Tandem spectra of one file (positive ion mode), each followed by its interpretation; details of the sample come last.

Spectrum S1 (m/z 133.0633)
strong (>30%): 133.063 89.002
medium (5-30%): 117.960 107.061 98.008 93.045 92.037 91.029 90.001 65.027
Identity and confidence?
By mass alone: 93.045 C5H5N2+, 91.029 C5H3N2+. Retention 8.1 min.

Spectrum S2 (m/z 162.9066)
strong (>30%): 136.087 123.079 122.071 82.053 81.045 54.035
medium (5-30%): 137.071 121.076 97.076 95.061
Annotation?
Likely inorganic or metal-containing ion. A better scan would help confirm this. Confidence 0.78. Retention 8.2 min.

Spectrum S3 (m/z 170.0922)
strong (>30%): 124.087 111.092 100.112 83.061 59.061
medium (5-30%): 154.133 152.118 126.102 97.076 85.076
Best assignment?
Ion C7H12N3O2+, likely [M+H]+ of C7H11N3O2; structure open. Confidence 0.79. Retention 8.1 min.
Possible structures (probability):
1-Methyl-L-histidine, Cn1cnc(CC(N)C(=O)O)c1 as [M+H]+ (0.06)
3-methylhistidine, C[n+]1c[nH]cc1CC(N)C(=O)O as [M+H]+ (0.06)
2-(1H-imidazol-5-ylmethylamino)propanoic acid, CC(NCc1cnc[nH]1)C(=O)O as [M+H]+ (0.04)
not listed (0.84)
Peak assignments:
m/z 59.061 C2H7N2+
m/z 83.061 C4H7N2+ loss of C3H5NO2
m/z 85.076 C4H9N2+ loss of C3H3NO2
m/z 97.076 C5H9N2+ loss of C2H3NO2
m/z 111.092 C6H11N2+ loss of CHNO2
m/z 124.087 C6H10N3+ loss of CH2O2
m/z 126.102 C6H12N3+ loss of CO2

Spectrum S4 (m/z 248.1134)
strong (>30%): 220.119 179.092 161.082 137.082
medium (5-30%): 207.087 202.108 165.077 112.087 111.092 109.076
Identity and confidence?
Precursor loses CO to 220.119. By mass alone: 161.082 C8H9N4+, 137.082 C6H9N4+, 112.087 C5H10N3+, 111.092 C6H11N2+, 109.076 C6H9N2+. Candidate ion formulas, none certain: C11H14N5O2+ (93% of fragment height). Retention 7.9 min.

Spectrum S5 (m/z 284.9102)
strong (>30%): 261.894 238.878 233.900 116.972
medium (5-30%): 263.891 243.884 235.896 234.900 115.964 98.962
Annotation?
Likely inorganic or metal-containing ion. Confidence 0.80. Retention 7.9 min.

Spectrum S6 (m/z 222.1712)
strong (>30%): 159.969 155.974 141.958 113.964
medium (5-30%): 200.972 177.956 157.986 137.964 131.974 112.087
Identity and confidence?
Tentative composition C11H20N5+. The call may need more than this one scan. Much of the strong signal is not assigned to this ion. Retention 8.0 min.

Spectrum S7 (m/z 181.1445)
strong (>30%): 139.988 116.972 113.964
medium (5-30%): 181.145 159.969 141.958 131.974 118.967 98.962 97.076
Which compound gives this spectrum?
Ion formula C9H17N4+; adduct and structure open. Another ion of the same compound would help confirm this. Much of the strong signal is not assigned to this ion. Retention 7.9 min.

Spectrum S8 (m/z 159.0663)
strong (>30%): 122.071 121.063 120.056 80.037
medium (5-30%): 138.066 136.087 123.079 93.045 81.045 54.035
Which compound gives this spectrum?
Tentative composition C8H7N4+. Another ion of the same compound would help confirm this. Retention 8.0 min.

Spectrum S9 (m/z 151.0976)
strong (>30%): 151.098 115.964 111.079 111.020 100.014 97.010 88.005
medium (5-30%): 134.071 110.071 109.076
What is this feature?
Ion formula C7H11N4+; adduct and structure open. A better scan would help confirm this. Retention 8.3 min.

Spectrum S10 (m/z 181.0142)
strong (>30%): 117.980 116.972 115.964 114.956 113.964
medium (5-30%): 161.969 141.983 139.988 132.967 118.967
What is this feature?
Likely inorganic or metal-containing ion. Confidence 0.80. Retention 8.2 min.

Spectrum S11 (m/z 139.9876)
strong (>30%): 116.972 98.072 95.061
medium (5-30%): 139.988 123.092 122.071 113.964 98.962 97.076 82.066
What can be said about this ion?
Likely inorganic or metal-containing ion. A better scan would help confirm this. Confidence 0.78. Retention 8.1 min.

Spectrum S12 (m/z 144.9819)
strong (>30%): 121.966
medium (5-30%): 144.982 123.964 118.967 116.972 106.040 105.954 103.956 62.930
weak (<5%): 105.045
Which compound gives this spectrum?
Likely inorganic or metal-containing ion. Confidence 0.80. Retention 8.0 min.

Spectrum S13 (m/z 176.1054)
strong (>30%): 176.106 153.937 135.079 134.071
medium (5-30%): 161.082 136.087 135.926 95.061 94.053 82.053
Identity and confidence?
By mass alone: 161.082 C8H9N4+, 136.087 C7H10N3+, 134.071 C7H8N3+. Retention 8.2 min.

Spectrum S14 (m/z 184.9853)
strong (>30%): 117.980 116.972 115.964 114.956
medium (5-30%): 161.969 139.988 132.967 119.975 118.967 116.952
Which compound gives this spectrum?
Likely inorganic or metal-containing ion. Confidence 0.80. Retention 8.0 min.

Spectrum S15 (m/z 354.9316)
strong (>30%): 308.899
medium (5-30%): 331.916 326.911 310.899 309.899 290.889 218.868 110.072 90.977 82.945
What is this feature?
Likely inorganic or metal-containing ion. Confidence 0.80. Retention 8.3 min.

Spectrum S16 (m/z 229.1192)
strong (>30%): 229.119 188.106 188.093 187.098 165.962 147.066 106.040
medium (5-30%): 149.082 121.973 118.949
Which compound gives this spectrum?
Tentative composition C11H13N6+. The call may need more than this one scan. Confidence 0.68. Retention 8.0 min.
Peak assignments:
m/z 106.040 C5H4N3+
m/z 147.066 C7H7N4+ loss of C4H6N2
m/z 149.082 C7H9N4+ loss of C4H4N2
m/z 187.098 C10H11N4+ loss of CH2N2
m/z 188.093 C9H10N5+ loss of C2H3N
m/z 188.106 C10H12N4+•
m/z 229.119 C11H13N6+ precursor

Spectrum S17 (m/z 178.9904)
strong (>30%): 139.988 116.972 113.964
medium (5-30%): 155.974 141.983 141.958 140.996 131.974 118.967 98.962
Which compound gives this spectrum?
Likely inorganic or metal-containing ion. Confidence 0.80. Retention 8.2 min.

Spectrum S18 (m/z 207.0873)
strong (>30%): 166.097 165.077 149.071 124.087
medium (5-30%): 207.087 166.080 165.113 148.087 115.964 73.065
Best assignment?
Precursor loses C2H2O to 165.077. By mass alone: 148.087 C8H10N3+, 124.087 C6H10N3+. Retention 8.2 min.

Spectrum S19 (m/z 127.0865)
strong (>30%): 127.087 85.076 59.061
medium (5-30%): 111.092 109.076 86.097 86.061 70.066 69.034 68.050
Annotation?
Ion C6H11N2O+, likely [M+H]+ of C6H10N2O; structure open. Confidence 0.85. Retention 8.3 min.
Peak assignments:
m/z 59.061 C2H7N2+ loss of C4H4O
m/z 68.050 C4H6N+ loss of C2H5NO
m/z 69.034 C4H5O+ loss of C2H6N2
m/z 70.066 C4H8N+ loss of C2H3NO
m/z 85.076 C4H9N2+ loss of C2H2O
m/z 86.061 C4H8NO+ loss of C2H3N
m/z 109.076 C6H9N2+ loss of H2O
m/z 127.087 C6H11N2O+ precursor

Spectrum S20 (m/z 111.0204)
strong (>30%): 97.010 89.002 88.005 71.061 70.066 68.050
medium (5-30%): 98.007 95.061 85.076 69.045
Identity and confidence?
Unknown. Retention 8.0 min.

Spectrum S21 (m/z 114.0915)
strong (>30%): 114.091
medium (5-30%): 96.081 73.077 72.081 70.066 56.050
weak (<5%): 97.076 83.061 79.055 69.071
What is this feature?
Ion C6H12NO+, likely [M+H]+ of C6H11NO; structure open. Confidence 0.74. Retention 8.2 min.
Peak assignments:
m/z 56.050 C3H6N+ loss of C3H6O
m/z 69.071 C5H9+ loss of CH3NO
m/z 70.066 C4H8N+ loss of C2H4O
m/z 72.081 C4H10N+ loss of C2H2O
m/z 79.055 C6H7+ loss of H2O + NH3
m/z 96.081 C6H10N+ loss of H2O
m/z 114.091 C6H12NO+ precursor

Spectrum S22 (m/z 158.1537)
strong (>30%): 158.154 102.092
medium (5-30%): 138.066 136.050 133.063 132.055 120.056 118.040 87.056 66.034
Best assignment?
Ion C9H20NO+, likely [M+H]+ of C9H19NO; structure open. Retention 8.2 min.

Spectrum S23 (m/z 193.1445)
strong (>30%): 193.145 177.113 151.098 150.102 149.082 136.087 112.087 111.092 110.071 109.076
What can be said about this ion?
Tentative composition C10H17N4+. A better scan would help confirm this. Confidence 0.79. Retention 8.1 min.
Peak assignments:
m/z 109.076 C6H9N2+ loss of C4H8N2
m/z 110.071 C5H8N3+ loss of C5H9N
m/z 111.092 C6H11N2+ loss of C4H6N2
m/z 112.087 C5H10N3+ loss of C5H7N
m/z 136.087 C7H10N3+ loss of C3H7N
m/z 149.082 C7H9N4+ loss of C3H8
m/z 150.102 C8H12N3+ loss of C2H5N
m/z 151.098 C7H11N4+ loss of C3H6
m/z 193.145 C10H17N4+ precursor

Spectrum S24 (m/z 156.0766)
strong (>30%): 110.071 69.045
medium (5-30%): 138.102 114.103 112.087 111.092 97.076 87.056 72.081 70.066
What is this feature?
[M+H]+ of C6H9N3O2; best candidate, uncertain: histidine, NC(Cc1c[nH]cn1)C(=O)O. Confidence 0.63. Retention 7.9 min.
Possible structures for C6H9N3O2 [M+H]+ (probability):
histidine, NC(Cc1c[nH]cn1)C(=O)O (0.63)
not listed (0.37)
Peak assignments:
m/z 69.045 C3H5N2+ loss of C3H5NO2
m/z 70.066 C4H8N+ loss of C2H2N2O2
m/z 72.081 C4H10N+ loss of C2N2O2
m/z 87.056 C3H7N2O+ loss of C3H3NO
m/z 97.076 C5H9N2+ loss of CHNO2
m/z 110.071 C5H8N3+ loss of CH2O2
m/z 112.087 C5H10N3+ loss of CO2

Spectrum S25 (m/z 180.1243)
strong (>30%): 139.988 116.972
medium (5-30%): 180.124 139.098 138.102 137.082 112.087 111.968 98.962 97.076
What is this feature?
Tentative composition C8H14N5+. Retention 8.1 min.

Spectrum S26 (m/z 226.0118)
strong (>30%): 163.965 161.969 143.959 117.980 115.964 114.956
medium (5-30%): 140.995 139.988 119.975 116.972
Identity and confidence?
Likely inorganic or metal-containing ion. Confidence 0.80. Retention 8.0 min.

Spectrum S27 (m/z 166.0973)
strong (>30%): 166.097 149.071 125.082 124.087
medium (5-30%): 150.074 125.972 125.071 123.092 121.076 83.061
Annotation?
Ion C8H12N3O+, likely [M+H]+ of C8H11N3O; structure open. Confidence 0.82. Retention 8.2 min.
Peak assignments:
m/z 83.061 C4H7N2+ loss of C4H5NO
m/z 121.076 C7H9N2+ loss of CH3NO
m/z 123.092 C7H11N2+ loss of HNCO
m/z 124.087 C6H10N3+ loss of C2H2O
m/z 125.071 C6H9N2O+ loss of C2H3N
m/z 149.071 C8H9N2O+ loss of NH3
m/z 166.097 C8H12N3O+ precursor

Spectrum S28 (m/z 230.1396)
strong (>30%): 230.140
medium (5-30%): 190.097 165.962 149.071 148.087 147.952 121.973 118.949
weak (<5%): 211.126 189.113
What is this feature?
Ion formula C12H16N5+; adduct and structure open. A better scan would help confirm this. Retention 8.2 min.

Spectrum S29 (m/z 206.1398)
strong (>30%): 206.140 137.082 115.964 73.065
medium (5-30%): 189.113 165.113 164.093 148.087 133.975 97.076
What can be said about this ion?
Tentative composition C10H16N5+. Confidence 0.68. Retention 8.1 min.
Peak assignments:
m/z 97.076 C5H9N2+
m/z 137.082 C6H9N4+ loss of C4H7N
m/z 148.087 C8H10N3+ loss of C2H6N2
m/z 164.093 C7H10N5+ loss of C3H6
m/z 165.113 C8H13N4+ loss of C2H3N
m/z 189.113 C10H13N4+ loss of NH3
m/z 206.140 C10H16N5+ precursor

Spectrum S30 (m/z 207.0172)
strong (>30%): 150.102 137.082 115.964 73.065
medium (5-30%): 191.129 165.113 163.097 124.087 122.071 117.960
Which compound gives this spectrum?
No confident match or formula. Retention 7.9 min.

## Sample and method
Organism: Homo sapiens
Instrument: Q Exactive
Study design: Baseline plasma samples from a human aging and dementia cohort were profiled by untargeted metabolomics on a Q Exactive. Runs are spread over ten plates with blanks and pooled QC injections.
Material: blood plasma
Project: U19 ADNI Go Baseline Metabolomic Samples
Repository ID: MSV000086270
